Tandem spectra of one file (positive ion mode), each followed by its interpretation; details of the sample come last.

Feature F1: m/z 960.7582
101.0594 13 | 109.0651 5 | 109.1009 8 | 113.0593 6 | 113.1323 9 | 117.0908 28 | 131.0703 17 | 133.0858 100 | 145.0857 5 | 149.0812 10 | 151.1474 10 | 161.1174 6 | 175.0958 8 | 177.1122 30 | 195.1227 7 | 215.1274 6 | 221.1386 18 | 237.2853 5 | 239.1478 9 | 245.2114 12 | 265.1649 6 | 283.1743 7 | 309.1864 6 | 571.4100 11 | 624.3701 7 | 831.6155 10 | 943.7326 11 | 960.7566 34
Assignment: Mass differences fit NH3 to 943.7326. Low-mass fragments fit 161.1174 C8H17O3+, 151.1474 C11H19+, 145.0857 C7H13O3+, 133.0858 C6H13O3+, 131.0703 C6H11O3+, 117.0908 C6H13O2+, 113.1323 C8H17+, 113.0593 C6H9O2+, 109.1009 C8H13+, 101.0594 C5H9O2+. It comes off at 13.4 min.

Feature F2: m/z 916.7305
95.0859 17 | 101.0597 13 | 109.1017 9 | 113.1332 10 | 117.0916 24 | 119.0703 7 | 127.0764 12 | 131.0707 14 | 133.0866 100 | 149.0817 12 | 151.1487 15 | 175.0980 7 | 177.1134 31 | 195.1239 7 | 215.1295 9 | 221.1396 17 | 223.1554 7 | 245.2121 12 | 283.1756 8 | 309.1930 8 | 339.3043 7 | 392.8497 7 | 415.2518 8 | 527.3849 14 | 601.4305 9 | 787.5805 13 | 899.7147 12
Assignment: Low-mass fragments fit 149.0817 C7H9N4+, 131.0707 C6H11O3+, 119.0703 C5H11O3+, 101.0597 C5H9O2+, 95.0859 C7H11+. It comes off at 13.5 min.

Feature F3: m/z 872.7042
95.0854 13 C7H11+ | 101.0595 13 C5H9O2+ | 109.1013 6 C8H13+ | 113.1322 8 C8H17+ | 117.0908 16 C6H13O2+ | 127.0754 6 C7H11O2+ | 131.0701 14 C6H11O3+ | 133.0858 100 | 145.0860 8 C7H13O3+ | 149.0808 13 C6H13O4+ | 151.1482 14 C11H19+ | 175.0963 7 C8H15O4+ | 177.1124 28 | 195.1237 6 | 215.1277 9 C11H19O4+ | 221.1387 17 | 239.1492 7 C10H23O6+ | 245.2114 8 C14H29O3+ | 265.1658 7 | 283.1738 7 C12H27O7+ | 327.2022 9 C14H31O8+ | 353.2171 6 C16H33O8+ | 371.2273 13 C16H35O9+ | 483.3524 18 C24H51O9+ | 692.6212 11 | 743.5559 8 | 855.6782 10 C46H95O13+ loss of NH3 | 872.7062 17 C46H98NO13+ precursor
Assignment: Ion formula probably C46H98NO13+. It comes off at 13.6 min.

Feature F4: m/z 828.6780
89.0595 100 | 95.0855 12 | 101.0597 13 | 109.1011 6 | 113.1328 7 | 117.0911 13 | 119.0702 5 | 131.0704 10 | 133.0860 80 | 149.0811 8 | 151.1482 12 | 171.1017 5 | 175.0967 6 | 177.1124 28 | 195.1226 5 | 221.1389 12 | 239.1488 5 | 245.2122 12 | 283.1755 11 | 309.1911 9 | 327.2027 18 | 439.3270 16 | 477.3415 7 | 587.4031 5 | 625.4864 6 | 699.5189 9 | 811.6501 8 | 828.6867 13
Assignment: Low-mass fragments fit 171.1017 C9H15O3+, 151.1482 C11H19+, 133.0860 C6H13O3+, 131.0704 C6H11O3+, 119.0702 C5H11O3+, 117.0911 C6H13O2+, 113.1328 C8H17+, 109.1011 C8H13+, 101.0597 C5H9O2+, 95.0855 C7H11+, 89.0595 C4H9O2+. It comes off at 13.7 min.

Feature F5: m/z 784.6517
87.0438 17 C4H7O2+ | 89.0595 100 | 95.0854 15 C7H11+ | 101.0595 15 C5H9O2+ | 109.1012 4 C8H13+ | 113.1321 6 C8H17+ | 117.0908 9 C6H13O2+ | 127.0753 5 C7H11O2+ | 131.0703 5 C6H11O3+ | 133.0859 70 | 149.0809 8 C6H13O4+ | 151.1481 15 C11H19+ | 171.1016 5 C9H15O3+ | 175.0967 5 C8H15O4+ | 177.1126 19 | 215.1281 11 C11H19O4+ | 221.1387 9 | 239.1495 7 C10H23O6+ | 245.2122 7 | 265.1650 6 C12H25O6+ | 283.1759 25 C12H27O7+ | 395.3013 15 C20H43O7+ | 469.3390 7 | 543.3754 9 C26H55O11+ | 655.4981 13 C34H71O11+ loss of C8H19N | 767.6294 6
Assignment: Ion C42H90NO11+, likely [M+NH4]+ of C42H86O11; structure open. It comes off at 13.8 min.

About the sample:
Sample origin: Amycolatopsis japonicum
Mass spectrometer: Orbitrap ID-X
Preparation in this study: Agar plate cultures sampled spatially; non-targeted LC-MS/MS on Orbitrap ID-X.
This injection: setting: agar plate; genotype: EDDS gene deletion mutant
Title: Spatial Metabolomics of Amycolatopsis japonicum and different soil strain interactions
